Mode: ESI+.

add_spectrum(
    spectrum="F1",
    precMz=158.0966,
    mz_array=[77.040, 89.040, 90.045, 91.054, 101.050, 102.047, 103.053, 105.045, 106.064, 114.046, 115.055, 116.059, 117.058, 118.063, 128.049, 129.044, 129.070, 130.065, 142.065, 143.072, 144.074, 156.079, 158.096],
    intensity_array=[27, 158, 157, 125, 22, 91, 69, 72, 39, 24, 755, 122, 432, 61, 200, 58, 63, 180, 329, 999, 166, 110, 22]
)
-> Ion C11H12N+, likely [M+H]+ of C11H11N; structure open. Retention 3.0 min.
Peak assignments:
  89.040 = C7H5+ (C4H7N lost)
  91.054 = C7H7+ (C4H5N lost)
  103.053 = C8H7+ (C3H5N lost)
  115.055 = C9H7+ (C2H5N lost)
  128.049 = C9H6N+ (C2H6 lost)
  129.070 = C10H9+ (CH3N lost)
  130.065 = C9H8N+ (C2H4 lost)
  142.065 = C10H8N+ (CH4 lost)
  158.096 = precursor

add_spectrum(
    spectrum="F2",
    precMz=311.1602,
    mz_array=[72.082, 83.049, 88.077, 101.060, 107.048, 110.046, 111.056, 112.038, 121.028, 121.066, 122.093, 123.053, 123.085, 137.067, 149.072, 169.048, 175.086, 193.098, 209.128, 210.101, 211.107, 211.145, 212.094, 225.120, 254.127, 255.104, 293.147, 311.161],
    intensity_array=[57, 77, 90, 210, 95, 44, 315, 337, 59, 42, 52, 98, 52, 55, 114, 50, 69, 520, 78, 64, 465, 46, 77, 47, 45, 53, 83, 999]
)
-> Best ion formula, uncertain: C15H23N2O5+. Retention 3.1 min.
Peak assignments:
  72.082 = C4H10N+
  83.049 = C5H7O+
  88.077 = C4H10NO+
  101.060 = C5H9O2+
  107.048 = C7H7O+
  110.046 = C2H8NO4+
  111.056 = C5H7N2O+
  112.038 = C5H6NO2+
  121.028 = C7H5O2+
  121.066 = C8H9O+
  123.053 = C6H7N2O+
  149.072 = C8H9N2O+
  169.048 = C8H9O4+
  175.086 = C10H11N2O+
  193.098 = C10H13N2O2+
  209.128 = C11H17N2O2+
  211.107 = C10H15N2O3+
  211.145 = C11H19N2O2+
  293.147 = C15H21N2O4+ (H2O lost)
  311.161 = precursor

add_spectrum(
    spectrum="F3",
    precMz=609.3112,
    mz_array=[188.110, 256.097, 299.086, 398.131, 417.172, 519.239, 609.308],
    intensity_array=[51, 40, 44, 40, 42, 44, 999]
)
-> Composition C26H50NaO14+; not identified further. Another ion of the same compound would help confirm this. Retention 3.5 min.

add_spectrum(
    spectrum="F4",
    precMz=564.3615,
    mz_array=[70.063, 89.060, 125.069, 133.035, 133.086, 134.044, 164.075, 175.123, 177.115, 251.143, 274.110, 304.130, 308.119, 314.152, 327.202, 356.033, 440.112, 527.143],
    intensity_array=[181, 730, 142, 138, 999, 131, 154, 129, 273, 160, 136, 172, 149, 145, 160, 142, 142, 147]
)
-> Best ion formula, uncertain: C24H54NO13+. Class: Organooxygen compounds. Retention 3.5 min.
Peak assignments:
  89.060 = C4H9O2+
  133.086 = C6H13O3+
  251.143 = C18H19O+
  327.202 = C14H31O8+

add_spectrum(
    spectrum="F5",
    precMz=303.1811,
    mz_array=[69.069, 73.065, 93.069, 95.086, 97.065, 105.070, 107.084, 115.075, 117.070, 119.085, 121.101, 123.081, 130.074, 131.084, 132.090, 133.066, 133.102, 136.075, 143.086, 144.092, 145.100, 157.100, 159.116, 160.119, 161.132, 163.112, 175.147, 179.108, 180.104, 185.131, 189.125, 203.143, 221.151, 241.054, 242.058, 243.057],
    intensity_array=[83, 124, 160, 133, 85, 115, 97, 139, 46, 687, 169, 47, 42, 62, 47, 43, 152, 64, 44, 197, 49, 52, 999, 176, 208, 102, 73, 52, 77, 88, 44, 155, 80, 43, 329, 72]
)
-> Best ion formula, uncertain: C15H27O6+. Retention 3.7 min.
Peak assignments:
  69.069 = C5H9+
  73.065 = C4H9O+
  93.069 = C7H9+
  95.086 = C7H11+
  97.065 = C6H9O+
  105.070 = C8H9+
  107.084 = C8H11+
  115.075 = C6H11O2+
  117.070 = C9H9+
  119.085 = C9H11+
  121.101 = C9H13+
  123.081 = C8H11O+
  131.084 = C10H11+
  133.066 = C9H9O+
  133.102 = C10H13+
  143.086 = C11H11+
  145.100 = C11H13+
  157.100 = C12H13+
  159.116 = C12H15+
  161.132 = C12H17+
  163.112 = C11H15O+
  175.147 = C13H19+
  185.131 = C14H17+
  203.143 = C14H19O+

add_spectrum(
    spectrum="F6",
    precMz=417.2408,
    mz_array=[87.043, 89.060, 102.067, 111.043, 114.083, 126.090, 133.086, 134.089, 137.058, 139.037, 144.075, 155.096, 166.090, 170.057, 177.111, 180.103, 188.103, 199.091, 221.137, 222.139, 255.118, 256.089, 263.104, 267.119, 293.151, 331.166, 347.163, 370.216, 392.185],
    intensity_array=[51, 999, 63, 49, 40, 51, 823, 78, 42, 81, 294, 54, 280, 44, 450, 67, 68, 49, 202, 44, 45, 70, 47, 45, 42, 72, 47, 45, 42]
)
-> Likely magnesium adduct ion: MgC13H37N4O9+. Retention 3.9 min.

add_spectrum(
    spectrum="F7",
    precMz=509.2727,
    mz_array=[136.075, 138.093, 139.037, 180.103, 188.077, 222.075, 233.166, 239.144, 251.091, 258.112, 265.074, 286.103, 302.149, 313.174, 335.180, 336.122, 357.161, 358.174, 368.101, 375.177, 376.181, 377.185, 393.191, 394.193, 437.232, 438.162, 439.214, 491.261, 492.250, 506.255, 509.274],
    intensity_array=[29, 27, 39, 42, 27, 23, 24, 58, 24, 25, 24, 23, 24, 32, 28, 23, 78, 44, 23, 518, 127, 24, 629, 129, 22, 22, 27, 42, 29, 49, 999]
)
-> Best ion formula, uncertain: C25H42NaO9+. Retention 3.9 min.
Chance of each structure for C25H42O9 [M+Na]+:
  CCC(C)(C)C(=O)OC1CC(C)(O)C(O)C2=CC(O)C(C)C(CCC(O)CC(O)CC(=O)O)C21, p=21%
  something else, p=79%
Peak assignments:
  239.144 = C17H19O+
  313.174 = C18H26NaO3+
  335.180 = C17H28NaO5+
  375.177 = C19H28NaO6+
  393.191 = C19H30NaO7+
  491.261 = C25H40NaO8+ (H2O lost)
  509.274 = precursor

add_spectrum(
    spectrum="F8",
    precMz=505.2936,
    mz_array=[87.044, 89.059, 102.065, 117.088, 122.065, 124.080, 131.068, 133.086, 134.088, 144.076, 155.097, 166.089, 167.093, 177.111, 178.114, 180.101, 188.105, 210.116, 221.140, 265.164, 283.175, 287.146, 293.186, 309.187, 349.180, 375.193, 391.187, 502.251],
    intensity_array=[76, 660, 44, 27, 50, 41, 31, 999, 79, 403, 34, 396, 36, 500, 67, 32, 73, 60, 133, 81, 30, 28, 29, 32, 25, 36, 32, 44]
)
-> Best ion formula, uncertain: C21H45O13+. Retention 4.0 min.
Peak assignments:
  87.044 = C4H7O2+
  89.059 = C4H9O2+
  133.086 = C6H13O3+
  221.140 = C10H21O5+
  265.164 = C12H25O6+

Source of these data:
Sample origin: Homo sapiens
Instrument: maXis
Material: feces
Clinical group: Crohn's disease
Data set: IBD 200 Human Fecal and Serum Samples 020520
Keywords: human, fecal, IBD
